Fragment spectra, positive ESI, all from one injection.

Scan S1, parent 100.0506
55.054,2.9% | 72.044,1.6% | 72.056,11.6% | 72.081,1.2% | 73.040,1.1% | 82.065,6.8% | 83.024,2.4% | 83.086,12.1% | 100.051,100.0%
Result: Ion formula C3H6N3O+; adduct and structure open. Another ion of the same compound would help confirm this. Energy setting: 30.

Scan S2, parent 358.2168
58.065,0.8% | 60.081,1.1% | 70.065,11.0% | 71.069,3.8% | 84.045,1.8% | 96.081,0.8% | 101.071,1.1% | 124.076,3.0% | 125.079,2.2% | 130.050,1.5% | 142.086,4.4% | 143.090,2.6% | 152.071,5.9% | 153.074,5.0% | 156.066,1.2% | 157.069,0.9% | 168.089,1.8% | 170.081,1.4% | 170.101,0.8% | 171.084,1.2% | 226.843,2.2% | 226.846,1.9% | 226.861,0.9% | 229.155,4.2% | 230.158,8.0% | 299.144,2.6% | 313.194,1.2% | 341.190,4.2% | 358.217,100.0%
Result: Losses from the precursor: NH3 to 341.190, CH3NO to 313.194, C3H9N to 299.144. Small ions: 170.081 C8H12NO3+, 156.066 C7H10NO3+, 152.071 C8H10NO2+, 142.086 C7H12NO2+, 130.050 C5H8NO3+, 124.076 C7H10NO+, 101.071 C4H9N2O+, 96.081 C6H10N+, 84.045 C4H6NO+, 70.065 C4H8N+, 60.081 C3H10N+, 58.065 C3H8N+. Often a marker: 84.045 (glutamate or glutamine fragment), 70.065 (proline immonium); isomers are possible. No confident formula. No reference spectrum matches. Energy setting: 30.

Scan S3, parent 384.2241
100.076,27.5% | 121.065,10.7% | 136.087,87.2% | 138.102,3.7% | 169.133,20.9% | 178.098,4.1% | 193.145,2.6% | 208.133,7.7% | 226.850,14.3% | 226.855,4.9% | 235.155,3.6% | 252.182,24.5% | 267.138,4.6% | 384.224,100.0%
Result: Losses from the precursor: C5H8O4 to 252.182. Tentative formulas, best first: C17H30N5O5+, score 0.69. Top candidate: [M+H]+ of C17H29N5O5. Assuming C17H30N5O5+: main product ions: 252.182 C12H22N5O+, 235.155 C12H19N4O+, 208.133 C12H18NO2+, 178.098 C9H12N3O+, 169.133 C9H17N2O+, 138.102 C7H12N3+, 136.087 C7H10N3+, 121.065 C8H9O+, 100.076 C5H10NO+. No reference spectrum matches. Energy setting: 30.

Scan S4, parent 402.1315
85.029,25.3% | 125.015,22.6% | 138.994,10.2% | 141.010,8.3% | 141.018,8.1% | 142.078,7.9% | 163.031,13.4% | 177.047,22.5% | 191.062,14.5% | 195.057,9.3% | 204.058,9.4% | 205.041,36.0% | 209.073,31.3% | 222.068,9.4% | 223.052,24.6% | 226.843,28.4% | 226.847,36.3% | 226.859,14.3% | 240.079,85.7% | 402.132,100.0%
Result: Tentative composition C18H25ClNO7+. (p = 0.60). Energy setting: 30.
Peak formulas, by exact mass: 402.132 = precursor; 240.079 = C12H15ClNO2+; 223.052 = C12H12ClO2+; 222.068 = C12H13ClNO+; 209.073 = C12H14ClO+; 205.041 = C12H10ClO+; 204.058 = C12H11ClN+; 195.057 = C11H12ClO+; 191.062 = C12H12Cl+; 177.047 = C11H10Cl+; 163.031 = C10H8Cl+; 141.018 = C6H5O4+; 141.010 = C7H6ClO+; 138.994 = C7H4ClO+; 125.015 = C7H6Cl+; 85.029 = C4H5O2+

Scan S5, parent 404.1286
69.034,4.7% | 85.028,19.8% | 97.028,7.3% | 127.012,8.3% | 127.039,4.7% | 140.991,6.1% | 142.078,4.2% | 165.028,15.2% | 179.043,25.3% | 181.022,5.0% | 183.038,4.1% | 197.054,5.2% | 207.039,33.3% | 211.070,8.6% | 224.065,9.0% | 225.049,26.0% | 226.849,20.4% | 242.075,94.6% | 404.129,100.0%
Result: Losses from the precursor: C6H10O5 to 242.075. Small ions: 97.028 C5H5O2+, 85.028 C4H5O2+, 69.034 C4H5O+. No confident formula. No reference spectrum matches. Energy setting: 30.

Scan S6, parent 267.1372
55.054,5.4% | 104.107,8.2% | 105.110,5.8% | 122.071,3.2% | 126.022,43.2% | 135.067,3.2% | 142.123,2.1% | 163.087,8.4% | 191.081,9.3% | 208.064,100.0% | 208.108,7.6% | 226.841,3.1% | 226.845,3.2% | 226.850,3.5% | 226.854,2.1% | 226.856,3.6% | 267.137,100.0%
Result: Losses from the precursor: C3H9N to 208.064. Small ions: 104.107 C5H14NO+, 55.054 C4H7+. No confident formula. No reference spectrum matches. Energy setting: 30.

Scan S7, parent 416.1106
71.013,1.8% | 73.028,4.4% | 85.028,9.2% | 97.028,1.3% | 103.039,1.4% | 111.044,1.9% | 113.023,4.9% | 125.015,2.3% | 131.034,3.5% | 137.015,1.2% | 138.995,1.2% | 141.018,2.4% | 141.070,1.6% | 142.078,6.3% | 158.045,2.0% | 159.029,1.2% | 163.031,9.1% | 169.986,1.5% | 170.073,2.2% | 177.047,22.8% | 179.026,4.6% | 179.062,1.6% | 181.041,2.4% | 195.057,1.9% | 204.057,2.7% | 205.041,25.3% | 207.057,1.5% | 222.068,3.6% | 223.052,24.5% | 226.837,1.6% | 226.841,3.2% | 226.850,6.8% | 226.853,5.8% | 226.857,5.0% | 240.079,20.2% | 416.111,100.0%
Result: Tentative composition C18H23ClNO8+. Likely class: Organooxygen compounds. (p = 0.69). Energy setting: 30.
Ranked candidates for C18H22ClNO8 [M+H]+: NC1(c2ccccc2Cl)CCCC(OC2OC(C(=O)O)C(O)C(O)C2O)C1=O (in silico): 0.14; none of these: 0.86
Peak formulas, by exact mass: 416.111 = precursor; 240.079 = C12H15ClNO2+; 223.052 = C12H12ClO2+; 222.068 = C12H13ClNO+; 207.057 = C12H12ClO+; 205.041 = C12H10ClO+; 204.057 = C12H11ClN+; 195.057 = C11H12ClO+; 181.041 = C10H10ClO+; 179.062 = C11H12Cl+; 179.026 = C10H8ClO+; 177.047 = C11H10Cl+; 170.073 = C9H13ClN+; 169.986 = C3H5ClNO5+; 163.031 = C10H8Cl+; 159.029 = C6H7O5+; 158.045 = C6H8NO4+; 142.078 = C11H10+•; 141.070 = C11H9+; 141.018 = C6H5O4+; 138.995 = C7H4ClO+; 137.015 = C8H6Cl+; 131.034 = C5H7O4+; 125.015 = C7H6Cl+; 113.023 = C5H5O3+; 111.044 = C6H7O2+; 103.039 = C4H7O3+; 97.028 = C5H5O2+; 85.028 = C4H5O2+; 73.028 = C3H5O2+; 71.013 = C3H3O2+

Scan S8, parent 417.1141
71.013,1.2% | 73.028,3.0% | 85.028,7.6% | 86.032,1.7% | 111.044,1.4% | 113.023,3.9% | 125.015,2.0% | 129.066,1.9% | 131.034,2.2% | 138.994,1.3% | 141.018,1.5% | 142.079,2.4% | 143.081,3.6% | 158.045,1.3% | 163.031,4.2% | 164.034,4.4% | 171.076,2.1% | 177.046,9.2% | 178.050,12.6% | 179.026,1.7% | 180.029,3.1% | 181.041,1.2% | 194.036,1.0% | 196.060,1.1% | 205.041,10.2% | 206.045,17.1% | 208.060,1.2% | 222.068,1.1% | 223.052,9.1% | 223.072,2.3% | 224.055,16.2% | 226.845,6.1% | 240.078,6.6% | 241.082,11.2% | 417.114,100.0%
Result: Losses from the precursor: C6H8O6 to 241.082. Small ions: 158.045 C6H8NO4+, 141.018 C6H5O4+, 131.034 C5H7O4+, 129.066 C5H9N2O2+, 113.023 C5H5O3+, 111.044 C6H7O2+, 85.028 C4H5O2+, 73.028 C3H5O2+, 71.013 C3H3O2+. No confident formula. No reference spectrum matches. Energy setting: 30.

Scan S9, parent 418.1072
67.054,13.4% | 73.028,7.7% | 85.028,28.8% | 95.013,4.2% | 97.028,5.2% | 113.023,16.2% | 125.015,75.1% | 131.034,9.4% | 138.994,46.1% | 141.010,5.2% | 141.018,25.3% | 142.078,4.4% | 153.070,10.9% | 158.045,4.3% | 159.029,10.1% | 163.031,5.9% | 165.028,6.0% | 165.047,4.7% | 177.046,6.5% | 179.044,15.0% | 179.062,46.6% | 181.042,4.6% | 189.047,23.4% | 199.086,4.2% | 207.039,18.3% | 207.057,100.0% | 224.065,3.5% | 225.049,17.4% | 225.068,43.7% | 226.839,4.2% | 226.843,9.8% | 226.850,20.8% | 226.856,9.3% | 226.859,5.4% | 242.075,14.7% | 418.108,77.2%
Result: Losses from the precursor: C6H8O6 to 242.075. Small ions: 159.029 C6H7O5+, 153.070 C12H9+, 141.018 C6H5O4+, 131.034 C5H7O4+, 113.023 C5H5O3+, 97.028 C5H5O2+, 85.028 C4H5O2+, 73.028 C3H5O2+, 67.054 C5H7+. No confident formula. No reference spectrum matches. Energy setting: 30.

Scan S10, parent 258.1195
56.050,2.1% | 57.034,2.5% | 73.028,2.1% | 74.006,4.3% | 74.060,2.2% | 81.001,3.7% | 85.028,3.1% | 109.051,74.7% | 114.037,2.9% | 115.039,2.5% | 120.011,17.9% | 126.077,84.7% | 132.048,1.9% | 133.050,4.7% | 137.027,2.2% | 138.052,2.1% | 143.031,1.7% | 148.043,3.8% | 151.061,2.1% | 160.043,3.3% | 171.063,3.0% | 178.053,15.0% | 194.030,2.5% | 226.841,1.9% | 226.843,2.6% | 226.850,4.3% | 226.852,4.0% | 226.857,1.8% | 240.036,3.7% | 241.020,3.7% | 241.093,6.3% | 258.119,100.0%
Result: [M+H]+ of C9H15N5O4; a weak lead is N=C(N)c1ncn(C2OC(CO)C(O)C2O)c1N or something close to it. (p = 0.50). Energy setting: 30.
Ranked candidates for C9H15N5O4 [M+H]+: N=C(N)c1ncn(C2OC(CO)C(O)C2O)c1N: 0.41; none of these: 0.59
Peak formulas, by exact mass: 258.119 = precursor; 241.093 = C9H13N4O4+; 133.050 = C5H9O4+; 109.051 = C4H5N4+

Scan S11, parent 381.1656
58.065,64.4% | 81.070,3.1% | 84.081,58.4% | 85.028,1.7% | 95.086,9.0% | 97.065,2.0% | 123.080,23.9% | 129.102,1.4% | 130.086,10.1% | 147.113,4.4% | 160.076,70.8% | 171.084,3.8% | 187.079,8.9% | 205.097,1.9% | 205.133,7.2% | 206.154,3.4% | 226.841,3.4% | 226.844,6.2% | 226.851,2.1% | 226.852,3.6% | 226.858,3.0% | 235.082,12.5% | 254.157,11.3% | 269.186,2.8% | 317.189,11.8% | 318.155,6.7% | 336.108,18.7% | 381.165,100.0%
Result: Tentative composition C18H25N2O7+. (p = 0.51). Energy setting: 30.
Peak formulas, by exact mass: 381.165 = precursor; 336.108 = C16H18NO7+; 235.082 = C9H15O7+; 206.154 = C13H20NO+; 205.133 = C12H17N2O+; 160.076 = C10H10NO+; 147.113 = C6H15N2O2+; 130.086 = C6H12NO2+; 123.080 = C8H11O+; 95.086 = C7H11+; 84.081 = C5H10N+; 81.070 = C6H9+; 58.065 = C3H8N+

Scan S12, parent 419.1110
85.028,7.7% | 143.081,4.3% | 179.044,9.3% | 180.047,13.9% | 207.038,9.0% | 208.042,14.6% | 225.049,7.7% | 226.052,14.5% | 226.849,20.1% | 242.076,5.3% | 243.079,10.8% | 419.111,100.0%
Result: Losses from the precursor: C6H8O6 to 243.079. Small ions: 143.081 C6H11N2O2+, 85.028 C4H5O2+. No confident formula. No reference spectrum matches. Energy setting: 30.

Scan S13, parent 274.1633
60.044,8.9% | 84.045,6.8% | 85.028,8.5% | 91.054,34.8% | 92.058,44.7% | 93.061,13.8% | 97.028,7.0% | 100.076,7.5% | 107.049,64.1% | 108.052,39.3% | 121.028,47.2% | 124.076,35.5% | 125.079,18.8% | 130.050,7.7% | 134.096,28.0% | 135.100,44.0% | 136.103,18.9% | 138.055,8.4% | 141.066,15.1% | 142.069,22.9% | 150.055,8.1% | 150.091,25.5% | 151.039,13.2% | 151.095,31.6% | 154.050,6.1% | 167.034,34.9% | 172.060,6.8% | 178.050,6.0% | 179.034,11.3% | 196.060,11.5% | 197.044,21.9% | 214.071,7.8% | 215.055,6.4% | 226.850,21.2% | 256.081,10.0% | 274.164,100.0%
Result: Tentative composition C16H21N2O2+. What was isolated is the M+1 isotope of that ion. (p = 0.67). Energy setting: 30.

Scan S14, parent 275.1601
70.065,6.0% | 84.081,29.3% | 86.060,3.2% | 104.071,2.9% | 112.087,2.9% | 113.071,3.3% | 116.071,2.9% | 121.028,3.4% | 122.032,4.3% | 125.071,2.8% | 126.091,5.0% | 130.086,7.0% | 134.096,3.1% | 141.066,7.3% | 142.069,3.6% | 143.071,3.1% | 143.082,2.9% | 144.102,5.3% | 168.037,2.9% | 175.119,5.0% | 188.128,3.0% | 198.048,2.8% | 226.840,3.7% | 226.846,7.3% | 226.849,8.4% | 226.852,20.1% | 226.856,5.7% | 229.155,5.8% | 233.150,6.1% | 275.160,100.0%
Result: Tentative composition C12H23N2O5+. This spectrum alone may not be enough to confirm it. (p = 0.65). Energy setting: 30.
Peak formulas, by exact mass: 275.160 = precursor; 233.150 = C10H21N2O4+; 229.155 = C11H21N2O3+; 188.128 = C9H18NO3+; 144.102 = C7H14NO2+; 143.082 = C6H11N2O2+; 143.071 = C7H11O3+; 141.066 = C6H9N2O2+; 134.096 = C9H12N+; 130.086 = C6H12NO2+; 126.091 = C7H12NO+; 125.071 = C6H9N2O+; 121.028 = C7H5O2+; 116.071 = C5H10NO2+; 113.071 = C5H9N2O+; 104.071 = C4H10NO2+; 86.060 = C4H8NO+; 84.081 = C5H10N+; 70.065 = C4H8N+

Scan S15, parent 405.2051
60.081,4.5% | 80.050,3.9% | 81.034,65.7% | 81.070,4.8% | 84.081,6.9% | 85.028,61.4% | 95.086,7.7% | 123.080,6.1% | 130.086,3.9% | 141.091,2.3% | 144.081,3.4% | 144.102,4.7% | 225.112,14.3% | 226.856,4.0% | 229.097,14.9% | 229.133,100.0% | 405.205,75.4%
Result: Small ions: 123.080 C8H11O+, 95.086 C7H11+, 85.028 C4H5O2+, 84.081 C5H10N+, 81.034 C5H5O+. Often a marker: 85.028 (the acylcarnitine marker); isomers are possible. Tentative formulas, best first: C21H30ClN4O2+, score 0.23. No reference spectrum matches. Energy setting: 30.

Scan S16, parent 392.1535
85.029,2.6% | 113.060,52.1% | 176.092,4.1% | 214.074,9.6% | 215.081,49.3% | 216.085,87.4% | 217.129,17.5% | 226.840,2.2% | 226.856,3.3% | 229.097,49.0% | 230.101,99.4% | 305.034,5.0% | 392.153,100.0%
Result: Tentative composition C19H23N2O7+. What was isolated is the M+1 isotope of that ion. Energy setting: 30.
